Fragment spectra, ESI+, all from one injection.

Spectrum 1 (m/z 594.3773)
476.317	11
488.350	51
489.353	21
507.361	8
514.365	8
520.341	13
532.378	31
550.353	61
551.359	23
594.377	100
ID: Ion formula probably C34H53NNaO6+. Retention 7.1 min.
Peak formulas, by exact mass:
- 594.377 C34H53NNaO6+ precursor
- 532.378 C33H51NNaO3+ (CH2O3 lost)
- 514.365 C33H49NNaO2+ (CH4O4 lost)
- 488.350 C31H47NNaO2+
- 476.317 C31H42NO3+

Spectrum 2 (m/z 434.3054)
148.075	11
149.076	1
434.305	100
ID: Ion formula probably C29H40NO2+. Retention 8.2 min.
Peak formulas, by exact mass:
- 434.305 C29H40NO2+ precursor
- 148.075 C9H10NO+

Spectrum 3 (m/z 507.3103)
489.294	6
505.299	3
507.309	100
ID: Composition C30H44NaO5+; not identified further. This ion alone may not settle the call. Retention 7.2 min.

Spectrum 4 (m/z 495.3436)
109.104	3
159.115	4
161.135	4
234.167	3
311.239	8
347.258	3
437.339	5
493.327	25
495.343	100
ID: Ion formula probably C30H48NaO4+. Retention 7.0 min.

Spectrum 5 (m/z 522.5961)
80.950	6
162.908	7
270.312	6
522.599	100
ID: Ion formula probably C36H76N+. This scan alone may not settle the call. Retention 8.7 min.

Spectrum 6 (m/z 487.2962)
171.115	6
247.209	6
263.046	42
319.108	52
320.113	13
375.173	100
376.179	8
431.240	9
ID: Tentatively CC(C)(C)c1cc2c(c(C(C)(C)C)c1)OP(=O)(O)Oc1c(cc(C(C)(C)C)cc1C(C)(C)C)C2 (C29H43O4P, [M+H]+). Likely class: Organic phosphoric acids and derivatives. Retention 8.0 min.
Structure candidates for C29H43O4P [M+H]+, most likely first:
- 0.54 CC(C)(C)c1cc2c(c(C(C)(C)C)c1)OP(=O)(O)Oc1c(cc(C(C)(C)C)cc1C(C)(C)C)C2
- 0.04 CC(C)(C)c1ccc2c(C(C)(C)C)c1Cc1c(C(C)(C)C)ccc(c1C(C)(C)C)OP(=O)(O)O2
- 0.04 COP1(=O)Oc2c(cc(C(C)(C)C)cc2C(C)(C)C)-c2cc(C(C)(C)C)cc(C(C)(C)C)c2O1
- 0.04 CC(C)(C)c1cc2c(c(C(C)(C)C)c1)Cc1c(cc(C(C)(C)C)cc1C(C)(C)C)OP(=O)(O)O2
- 0.34 other
Peak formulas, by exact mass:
- 375.173 C21H28O4P+
- 319.108 C17H20O4P+
- 263.046 C13H12O4P+

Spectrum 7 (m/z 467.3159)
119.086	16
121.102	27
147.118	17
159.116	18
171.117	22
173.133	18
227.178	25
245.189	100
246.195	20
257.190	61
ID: C30H43O4+; most likely C30H42O4 as [M+H]+. No structure assigned. Retention 7.2 min.
Peak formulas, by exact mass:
- 257.190 C18H25O+
- 245.189 C17H25O+
- 173.133 C13H17+
- 171.117 C13H15+
- 121.102 C9H13+
- 119.086 C9H11+

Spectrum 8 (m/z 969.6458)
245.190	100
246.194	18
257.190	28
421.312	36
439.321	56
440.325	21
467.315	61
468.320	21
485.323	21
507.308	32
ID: Ion formula probably C60H89O10+. This ion alone may not settle the call. Retention 7.2 min.
Peak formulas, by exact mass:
- 467.315 C30H43O4+
- 439.321 C29H43O3+
- 421.312 C29H41O2+
- 257.190 C18H25O+
- 245.190 C17H25O+

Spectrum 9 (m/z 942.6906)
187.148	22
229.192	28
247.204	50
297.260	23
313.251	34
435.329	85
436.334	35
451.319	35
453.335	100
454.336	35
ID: Ion formula probably C60H93O8+. What was isolated is the M+1 isotope of that ion. Retention 7.8 min.

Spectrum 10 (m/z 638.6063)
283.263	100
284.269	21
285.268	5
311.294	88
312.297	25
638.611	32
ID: Ion formula probably C40H80NO4+. Retention 8.9 min.
Peak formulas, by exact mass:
- 638.611 C40H80NO4+ precursor
- 311.294 C20H39O2+
- 283.263 C18H35O2+

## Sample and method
Organism: Acinonyx jubatus
Acquired on: maXis
Study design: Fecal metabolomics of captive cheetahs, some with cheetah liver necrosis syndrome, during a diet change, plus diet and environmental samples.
Title: SEED - Cheetah diet / liver necrosis study
